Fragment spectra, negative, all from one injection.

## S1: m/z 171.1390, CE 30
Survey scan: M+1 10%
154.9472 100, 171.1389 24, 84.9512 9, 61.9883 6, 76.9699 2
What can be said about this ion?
C10H19O2-; most likely C10H20O2 as [M-H]-. No structure assigned. Much of the strong signal is not assigned to this ion. It comes off at 8.4 min.

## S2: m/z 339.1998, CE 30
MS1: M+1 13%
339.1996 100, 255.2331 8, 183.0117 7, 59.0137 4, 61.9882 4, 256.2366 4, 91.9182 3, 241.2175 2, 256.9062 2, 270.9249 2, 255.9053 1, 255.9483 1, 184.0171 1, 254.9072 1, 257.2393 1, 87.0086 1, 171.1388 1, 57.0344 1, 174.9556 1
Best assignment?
Ion formula probably C19H31O3S-. It comes off at 8.4 min.

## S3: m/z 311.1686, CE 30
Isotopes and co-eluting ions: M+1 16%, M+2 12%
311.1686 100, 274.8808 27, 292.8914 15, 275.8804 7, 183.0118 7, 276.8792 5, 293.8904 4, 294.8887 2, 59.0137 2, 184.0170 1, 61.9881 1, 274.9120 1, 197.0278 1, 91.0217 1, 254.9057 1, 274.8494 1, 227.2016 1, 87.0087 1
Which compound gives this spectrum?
C17H27O3S-; most likely C17H28O3S as [M-H]-. No structure assigned. It comes off at 8.3 min.

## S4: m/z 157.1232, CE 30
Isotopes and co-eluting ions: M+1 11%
157.1232 100 <C9H17O2- (precursor)>, 59.0138 93 <C2H3O2- (C7H14 lost)>, 115.9207 49, 100.9336 25, 113.9264 4, 113.0608 4 <C6H9O2- (C3H8 lost)>, 73.0294 3, 60.0171 3, 154.9472 3, 113.0973 2
Annotation?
C9H17O2-; most likely C9H18O2 as [M-H]-. No structure assigned. (p = 0.75). It comes off at 8.4 min.

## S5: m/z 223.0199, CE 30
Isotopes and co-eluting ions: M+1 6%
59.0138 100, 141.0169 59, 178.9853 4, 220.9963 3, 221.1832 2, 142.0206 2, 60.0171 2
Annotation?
Probably not a sample metabolite as such: salt cluster ion, C6H9O6Na2-. (p = 0.97). It comes off at 8.4 min.

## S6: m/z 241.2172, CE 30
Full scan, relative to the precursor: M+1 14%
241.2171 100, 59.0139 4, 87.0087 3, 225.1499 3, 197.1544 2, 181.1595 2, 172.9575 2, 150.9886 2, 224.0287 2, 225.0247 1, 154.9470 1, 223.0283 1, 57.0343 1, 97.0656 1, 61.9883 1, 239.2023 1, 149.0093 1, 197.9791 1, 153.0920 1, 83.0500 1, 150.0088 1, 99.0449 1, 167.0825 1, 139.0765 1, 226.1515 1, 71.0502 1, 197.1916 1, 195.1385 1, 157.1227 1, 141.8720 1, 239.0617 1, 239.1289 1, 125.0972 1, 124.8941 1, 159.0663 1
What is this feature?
Ion formula probably C15H29O2-. It comes off at 8.4 min.

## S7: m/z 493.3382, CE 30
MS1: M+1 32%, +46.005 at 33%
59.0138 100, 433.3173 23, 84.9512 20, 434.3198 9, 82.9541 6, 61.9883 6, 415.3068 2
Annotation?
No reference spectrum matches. Candidate ion formulas, none certain: C25H49O9- 0.84. Assuming C25H49O9-: fragment formulas: 433.3173 C23H45O7-, 59.0138 C2H3O2-. Mass differences fit C2H4O2 to 433.3173. It comes off at 8.4 min.

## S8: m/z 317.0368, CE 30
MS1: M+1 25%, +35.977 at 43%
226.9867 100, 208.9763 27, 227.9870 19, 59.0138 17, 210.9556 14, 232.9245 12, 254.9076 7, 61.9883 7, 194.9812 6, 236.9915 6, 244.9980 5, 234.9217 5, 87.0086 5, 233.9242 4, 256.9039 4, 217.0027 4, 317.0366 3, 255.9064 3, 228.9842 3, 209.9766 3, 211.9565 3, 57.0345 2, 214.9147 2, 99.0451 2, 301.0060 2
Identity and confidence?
Likely inorganic or metal-containing ion. (p = 0.80). It comes off at 8.4 min.

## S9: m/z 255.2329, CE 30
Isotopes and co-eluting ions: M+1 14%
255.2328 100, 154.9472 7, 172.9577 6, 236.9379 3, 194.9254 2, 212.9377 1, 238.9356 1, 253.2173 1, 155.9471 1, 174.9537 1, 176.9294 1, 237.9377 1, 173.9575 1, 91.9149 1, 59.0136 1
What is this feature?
Ion formula C16H31O2-; adduct and structure open. It comes off at 8.3 min.

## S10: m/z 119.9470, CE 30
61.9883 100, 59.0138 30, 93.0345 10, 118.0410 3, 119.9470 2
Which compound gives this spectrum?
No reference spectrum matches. No confident formula. It comes off at 8.4 min.

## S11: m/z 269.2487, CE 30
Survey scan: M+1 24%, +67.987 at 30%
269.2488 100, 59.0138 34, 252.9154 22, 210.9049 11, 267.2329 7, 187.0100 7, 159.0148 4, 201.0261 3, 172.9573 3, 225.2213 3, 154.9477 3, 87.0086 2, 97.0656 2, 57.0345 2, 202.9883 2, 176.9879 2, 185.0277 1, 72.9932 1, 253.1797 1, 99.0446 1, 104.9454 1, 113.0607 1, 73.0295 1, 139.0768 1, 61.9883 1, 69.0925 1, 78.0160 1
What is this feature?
C17H33O2-; most likely C17H34O2 as [M-H]-. No structure assigned. It comes off at 8.4 min.

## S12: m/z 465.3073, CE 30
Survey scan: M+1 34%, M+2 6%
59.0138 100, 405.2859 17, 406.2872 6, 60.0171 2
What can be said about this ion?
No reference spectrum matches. Candidate ion formulas, none certain: C23H45O9- 0.80. Assuming C23H45O9-: fragments: 405.2859 C21H41O7-, 59.0138 C2H3O2-. Mass differences fit C2H4O2 to 405.2859. It comes off at 8.4 min.

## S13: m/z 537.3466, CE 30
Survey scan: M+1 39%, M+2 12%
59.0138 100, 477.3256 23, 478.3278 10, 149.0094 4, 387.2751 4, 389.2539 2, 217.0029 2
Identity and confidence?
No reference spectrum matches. Candidate ion formulas, none certain: C27H53O8S- 0.22. Mass differences fit C2H4O2 to 477.3256. Low-mass fragments fit 59.0138 C2H3O2-. It comes off at 8.4 min.

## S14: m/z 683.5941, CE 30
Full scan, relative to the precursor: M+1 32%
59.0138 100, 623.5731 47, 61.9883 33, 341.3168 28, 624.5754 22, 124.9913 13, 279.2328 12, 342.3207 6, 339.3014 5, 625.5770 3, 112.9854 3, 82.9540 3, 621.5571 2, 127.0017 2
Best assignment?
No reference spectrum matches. Candidate ion formulas, none certain: C40H79N2O6- 0.87. Assuming C40H79N2O6-: assigned ions: 623.5731 C38H75N2O4-, 341.3168 C20H41N2O2-, 339.3014 C20H39N2O2-, 279.2328 C18H31O2-, 59.0138 C2H3O2-. Mass differences fit C2H4O2 to 623.5731. It comes off at 8.4 min.

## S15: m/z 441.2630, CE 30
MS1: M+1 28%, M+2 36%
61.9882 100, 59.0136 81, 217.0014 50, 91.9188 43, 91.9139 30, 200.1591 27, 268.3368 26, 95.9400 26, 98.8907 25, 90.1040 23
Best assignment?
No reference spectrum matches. No confident formula. Low-mass fragments fit 90.1040 C3H12N3-, 59.0136 C2H3O2-. It comes off at 8.3 min.

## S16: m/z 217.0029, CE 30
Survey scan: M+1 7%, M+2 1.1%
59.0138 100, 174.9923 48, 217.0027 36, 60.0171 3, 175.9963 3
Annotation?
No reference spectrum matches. No confident formula. Mass differences fit C2H2O to 174.9923. Low-mass fragments fit 59.0138 C2H3O2-. It comes off at 8.3 min.

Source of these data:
Organism or sample type: Homo sapiens
Instrument: Thermo Q Exactive Orbitrap
This injection: clinical group: treatment-resistant depression; material: blood serum; chromatography: Reversed phase; ACQUITY UPLC BEH C18 (50 x 2.1 mm, 1.7 µm); sample source: Blood serum; treatment: D
Title: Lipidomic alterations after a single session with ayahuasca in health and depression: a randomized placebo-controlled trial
